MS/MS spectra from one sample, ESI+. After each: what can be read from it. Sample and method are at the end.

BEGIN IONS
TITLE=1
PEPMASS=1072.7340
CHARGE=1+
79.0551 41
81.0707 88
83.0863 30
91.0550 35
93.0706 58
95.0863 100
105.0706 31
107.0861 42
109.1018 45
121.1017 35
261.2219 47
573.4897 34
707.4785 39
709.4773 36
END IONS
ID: By mass alone: 121.1017 C9H13+, 109.1018 C8H13+, 107.0861 C8H11+, 105.0706 C8H9+, 95.0863 C7H11+, 93.0706 C7H9+, 91.0550 C7H7+, 83.0863 C6H11+, 81.0707 C6H9+, 79.0551 C6H7+. Commonly read as 91.0550 (benzyl or tropylium), though other structures fit. Retention time: 14.5 min.

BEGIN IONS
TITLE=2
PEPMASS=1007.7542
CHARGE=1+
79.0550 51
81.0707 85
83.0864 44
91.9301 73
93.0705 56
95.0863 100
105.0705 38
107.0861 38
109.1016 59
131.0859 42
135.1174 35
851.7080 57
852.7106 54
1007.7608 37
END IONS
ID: By mass alone: 135.1174 C10H15+, 131.0859 C10H11+, 109.1016 C8H13+, 107.0861 C8H11+, 105.0705 C8H9+, 95.0863 C7H11+, 93.0705 C7H9+, 83.0864 C6H11+, 81.0707 C6H9+, 79.0550 C6H7+. Retention time: 14.5 min.

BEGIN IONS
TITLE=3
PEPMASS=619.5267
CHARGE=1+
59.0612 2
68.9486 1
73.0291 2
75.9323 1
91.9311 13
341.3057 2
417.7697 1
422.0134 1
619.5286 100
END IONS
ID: Ion formula C37H72NaO5+; adduct and structure open. Another ion of the same compound would help confirm this. Retention time: 14.6 min.

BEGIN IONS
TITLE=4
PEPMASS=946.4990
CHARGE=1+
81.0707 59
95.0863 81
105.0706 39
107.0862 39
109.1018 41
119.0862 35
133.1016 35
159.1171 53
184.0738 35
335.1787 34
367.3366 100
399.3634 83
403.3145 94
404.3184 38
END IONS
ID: By mass alone: 159.1171 C12H15+, 133.1016 C10H13+, 119.0862 C9H11+, 109.1018 C8H13+, 107.0862 C8H11+, 105.0706 C8H9+, 95.0863 C7H11+, 81.0707 C6H9+. Retention time: 14.6 min.

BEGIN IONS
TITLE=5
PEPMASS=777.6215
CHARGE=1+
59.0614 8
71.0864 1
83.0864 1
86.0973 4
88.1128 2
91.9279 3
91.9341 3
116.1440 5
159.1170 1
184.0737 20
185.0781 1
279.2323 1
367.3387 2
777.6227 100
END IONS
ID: By mass alone: 159.1170 C12H15+, 116.1440 C7H18N+, 88.1128 C5H14N+, 86.0973 C5H12N+, 83.0864 C6H11+, 71.0864 C5H11+, 59.0614 C2H7N2+. Retention time: 14.5 min.

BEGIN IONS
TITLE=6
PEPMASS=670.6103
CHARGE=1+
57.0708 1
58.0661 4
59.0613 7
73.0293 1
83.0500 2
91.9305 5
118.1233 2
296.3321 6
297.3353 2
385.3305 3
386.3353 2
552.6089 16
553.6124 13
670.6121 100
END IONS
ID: Ion formula C42H81NNaO3+; adduct and structure open. Another ion of the same compound would help confirm this. Retention time: 14.6 min.

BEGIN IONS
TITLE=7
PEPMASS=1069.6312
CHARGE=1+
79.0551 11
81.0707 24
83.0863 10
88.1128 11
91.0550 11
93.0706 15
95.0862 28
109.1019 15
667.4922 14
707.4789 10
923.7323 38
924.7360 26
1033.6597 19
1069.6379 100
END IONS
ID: Losses from the precursor: HCl to 1033.6597. By mass alone: 109.1019 C8H13+, 95.0862 C7H11+, 93.0706 C7H9+, 91.0550 C7H7+, 88.1128 C5H14N+, 83.0863 C6H11+, 81.0707 C6H9+, 79.0551 C6H7+. Commonly read as 91.0550 (benzyl or tropylium), though other structures fit. Retention time: 14.6 min.

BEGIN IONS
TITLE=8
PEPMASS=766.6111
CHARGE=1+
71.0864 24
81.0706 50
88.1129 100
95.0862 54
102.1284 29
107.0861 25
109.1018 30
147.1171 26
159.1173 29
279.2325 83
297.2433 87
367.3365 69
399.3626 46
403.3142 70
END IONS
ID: By mass alone: 159.1173 C12H15+, 147.1171 C11H15+, 109.1018 C8H13+, 107.0861 C8H11+, 102.1284 C6H16N+, 95.0862 C7H11+, 88.1129 C5H14N+, 81.0706 C6H9+, 71.0864 C5H11+. Retention time: 14.5 min.

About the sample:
Organism: Homo sapiens
Instrument: Q-Exactive
Preparation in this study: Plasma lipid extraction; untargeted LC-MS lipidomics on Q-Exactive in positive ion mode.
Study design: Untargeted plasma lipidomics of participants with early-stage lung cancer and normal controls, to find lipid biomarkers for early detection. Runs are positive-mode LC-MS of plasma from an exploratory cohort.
Material: plasma
Method: positive mode LC-MS, Q-Exactive
Clinical group: early-stage lung cancer
Project: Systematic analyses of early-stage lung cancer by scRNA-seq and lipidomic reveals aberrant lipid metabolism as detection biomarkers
